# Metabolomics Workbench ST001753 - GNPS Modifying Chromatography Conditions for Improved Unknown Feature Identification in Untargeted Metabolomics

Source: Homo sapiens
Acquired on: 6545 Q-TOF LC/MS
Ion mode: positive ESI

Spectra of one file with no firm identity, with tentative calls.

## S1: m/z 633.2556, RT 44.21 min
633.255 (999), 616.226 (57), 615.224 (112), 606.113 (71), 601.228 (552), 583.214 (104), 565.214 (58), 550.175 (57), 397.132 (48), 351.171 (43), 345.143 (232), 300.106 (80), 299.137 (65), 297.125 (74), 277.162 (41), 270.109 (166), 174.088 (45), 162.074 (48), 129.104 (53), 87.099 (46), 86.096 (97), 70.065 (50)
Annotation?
Precursor loses NH3 to 616.226, CH4O to 601.228. By mass alone: 86.096 C5H12N+, 70.065 C4H8N+. Commonly read as 86.096 (leucine or isoleucine immonium), though other structures fit. Tentative formulas, best first: C33H37N4O9+ 0.09. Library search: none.

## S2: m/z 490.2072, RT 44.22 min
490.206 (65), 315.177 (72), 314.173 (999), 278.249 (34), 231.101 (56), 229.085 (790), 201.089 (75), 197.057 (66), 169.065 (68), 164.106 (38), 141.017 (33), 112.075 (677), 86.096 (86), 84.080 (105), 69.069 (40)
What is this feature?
C25H32NO9+; most likely C25H31NO9 as [M+H]+. No structure assigned. Class: Organooxygen compounds.
Fragment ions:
m/z 490.206 C25H32NO9+ (precursor)
m/z 314.173 C19H24NO3+ (loss of C6H8O6)
m/z 231.101 C14H15O3+
m/z 229.085 C14H13O3+
m/z 169.065 C12H9O+
m/z 112.075 C6H10NO+
m/z 86.096 C5H12N+
m/z 84.080 C5H10N+
Possible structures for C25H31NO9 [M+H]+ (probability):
COc1cc(C=CC=CC=CC(=O)N2CCCCC2)ccc1OC1OC(C(=O)O)C(O)C(O)C1O (in silico) (15%)
other (85%)

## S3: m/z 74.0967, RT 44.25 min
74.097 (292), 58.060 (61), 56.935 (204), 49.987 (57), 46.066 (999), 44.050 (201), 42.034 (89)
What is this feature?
Tentative composition C4H12N+.
Fragment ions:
m/z 74.097 C4H12N+ (precursor)
m/z 46.066 C2H8N+ (loss of C2H4)
m/z 44.050 C2H6N+ (loss of C2H6)

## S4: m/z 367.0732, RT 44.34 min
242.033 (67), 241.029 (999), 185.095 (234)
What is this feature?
Tentative formulas, best first: C20H16O5P+ 0.69. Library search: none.

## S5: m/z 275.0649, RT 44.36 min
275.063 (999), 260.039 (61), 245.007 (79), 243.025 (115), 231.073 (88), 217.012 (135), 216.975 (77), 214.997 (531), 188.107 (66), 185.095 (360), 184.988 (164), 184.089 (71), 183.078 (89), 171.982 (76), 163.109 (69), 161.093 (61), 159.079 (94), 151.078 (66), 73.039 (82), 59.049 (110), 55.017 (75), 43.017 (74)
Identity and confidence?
C14H12FN2OS+; most likely C14H11FN2OS as [M+H]+. No structure assigned.

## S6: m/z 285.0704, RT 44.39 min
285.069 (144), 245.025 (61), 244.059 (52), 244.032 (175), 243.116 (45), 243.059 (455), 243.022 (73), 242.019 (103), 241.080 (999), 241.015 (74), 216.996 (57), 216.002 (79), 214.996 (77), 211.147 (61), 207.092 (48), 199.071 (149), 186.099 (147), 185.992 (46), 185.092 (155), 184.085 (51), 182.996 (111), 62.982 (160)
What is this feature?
Precursor loses C2H2O to 243.059, CO2 to 241.080, C3H2O3 to 199.071. No confident formula. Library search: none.

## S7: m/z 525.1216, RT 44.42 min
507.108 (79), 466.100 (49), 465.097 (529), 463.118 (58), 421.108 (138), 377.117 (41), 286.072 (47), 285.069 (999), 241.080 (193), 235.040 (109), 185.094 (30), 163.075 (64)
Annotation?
Precursor loses C2H4O2 to 465.097. Tentative formulas, best first: C18H25N2O16+ 0.30. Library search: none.

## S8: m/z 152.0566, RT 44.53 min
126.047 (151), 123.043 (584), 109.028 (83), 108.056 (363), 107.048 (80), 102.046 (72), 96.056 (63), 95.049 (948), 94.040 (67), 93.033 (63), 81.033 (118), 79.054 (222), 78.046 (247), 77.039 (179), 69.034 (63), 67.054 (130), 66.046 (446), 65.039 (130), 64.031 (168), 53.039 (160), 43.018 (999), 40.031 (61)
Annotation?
By mass alone: 79.054 C6H7+, 77.039 C6H5+, 43.018 C2H3O+. No confident formula. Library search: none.

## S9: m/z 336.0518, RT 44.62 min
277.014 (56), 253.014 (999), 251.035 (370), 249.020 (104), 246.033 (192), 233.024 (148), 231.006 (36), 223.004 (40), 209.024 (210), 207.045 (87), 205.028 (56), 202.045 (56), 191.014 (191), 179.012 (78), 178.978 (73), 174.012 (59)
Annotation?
Tentative formulas, best first: C13H15NNaO6S+ 0.09. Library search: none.

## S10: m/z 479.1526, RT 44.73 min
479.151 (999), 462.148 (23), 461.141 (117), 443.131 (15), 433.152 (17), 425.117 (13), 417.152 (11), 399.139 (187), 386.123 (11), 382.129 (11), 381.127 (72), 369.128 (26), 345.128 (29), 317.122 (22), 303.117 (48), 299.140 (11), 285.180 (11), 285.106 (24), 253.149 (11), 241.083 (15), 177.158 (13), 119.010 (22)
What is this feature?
Tentative composition C21H28NaO11+.
Fragment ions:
m/z 479.151 C21H28NaO11+ (precursor)
m/z 462.148 C21H27NaO10+•
m/z 461.141 C21H26NaO10+ (loss of H2O)
m/z 417.152 C20H26NaO8+ (loss of CH2O3)
m/z 399.139 C20H24NaO7+ (loss of CH4O4)
m/z 369.128 C19H22NaO6+ (loss of C2H6O5)
m/z 345.128 C17H22NaO6+ (loss of C4H6O5)
m/z 303.117 C15H20NaO5+ (loss of C6H8O6)
m/z 285.180 C17H26NaO2+ (loss of C4H2O9)
m/z 241.083 C13H14NaO3+
m/z 119.010 C5H4NaO2+

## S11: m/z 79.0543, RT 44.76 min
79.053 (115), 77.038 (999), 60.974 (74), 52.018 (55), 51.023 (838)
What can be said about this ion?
Tentative composition C6H7+.

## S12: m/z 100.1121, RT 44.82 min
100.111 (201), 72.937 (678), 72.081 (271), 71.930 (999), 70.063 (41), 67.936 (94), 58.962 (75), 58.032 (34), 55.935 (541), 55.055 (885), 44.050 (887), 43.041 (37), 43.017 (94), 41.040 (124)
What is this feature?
C6H14N+; most likely C6H13N as [M+H]+. No structure assigned.

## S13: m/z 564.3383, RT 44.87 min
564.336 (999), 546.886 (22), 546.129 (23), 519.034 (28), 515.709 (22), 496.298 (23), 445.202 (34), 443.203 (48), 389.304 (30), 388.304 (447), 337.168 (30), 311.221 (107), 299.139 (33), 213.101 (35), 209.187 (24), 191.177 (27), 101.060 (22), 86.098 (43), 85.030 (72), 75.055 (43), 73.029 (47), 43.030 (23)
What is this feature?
Precursor loses C6H8O6 to 388.304. By mass alone: 75.055 C2H7N2O+, 73.029 C3H5O2+. No confident formula. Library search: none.

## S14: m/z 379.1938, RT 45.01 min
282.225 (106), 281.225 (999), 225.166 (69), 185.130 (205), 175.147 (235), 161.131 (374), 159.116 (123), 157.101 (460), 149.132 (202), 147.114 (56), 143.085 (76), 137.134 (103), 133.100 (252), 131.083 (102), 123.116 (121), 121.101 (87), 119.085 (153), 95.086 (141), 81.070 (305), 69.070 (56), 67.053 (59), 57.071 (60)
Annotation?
[M+H-H2O]+ of C21H32O5S; a weak lead is pregnenolone sulfate, CC(=O)C1CCC2C3CC=C4CC(OS(=O)(=O)O)CCC4(C)C3CCC12C or something close to it.
Fragment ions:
m/z 281.225 C21H29+ (loss of H2O4S)
m/z 225.166 C14H25S+ (loss of C7H6O4)
m/z 175.147 C13H19+
m/z 161.131 C12H17+
m/z 159.116 C12H15+
m/z 157.101 C12H13+
m/z 149.132 C11H17+
m/z 143.085 C11H11+
m/z 133.100 C10H13+
m/z 123.116 C9H15+
m/z 121.101 C9H13+
m/z 119.085 C9H11+
m/z 95.086 C7H11+
m/z 81.070 C6H9+
m/z 69.070 C5H9+
m/z 57.071 C4H9+
Possible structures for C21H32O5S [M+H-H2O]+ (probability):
pregnenolone sulfate, CC(=O)C1CCC2C3CC=C4CC(OS(=O)(=O)O)CCC4(C)C3CCC12C (42%)
other (58%)

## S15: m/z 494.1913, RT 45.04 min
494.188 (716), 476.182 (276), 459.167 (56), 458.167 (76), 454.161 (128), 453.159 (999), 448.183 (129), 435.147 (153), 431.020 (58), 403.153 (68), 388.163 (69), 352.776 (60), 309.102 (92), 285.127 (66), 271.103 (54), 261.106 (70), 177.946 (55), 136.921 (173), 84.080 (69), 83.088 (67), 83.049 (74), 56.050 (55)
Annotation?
Precursor loses H2O to 476.182, CH2O2 to 448.183. By mass alone: 84.080 C5H10N+, 56.050 C3H6N+. Tentative formulas, best first: C24H27F3N3O5+ 0.22; C24H29N3NaO7+ 0.12. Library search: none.
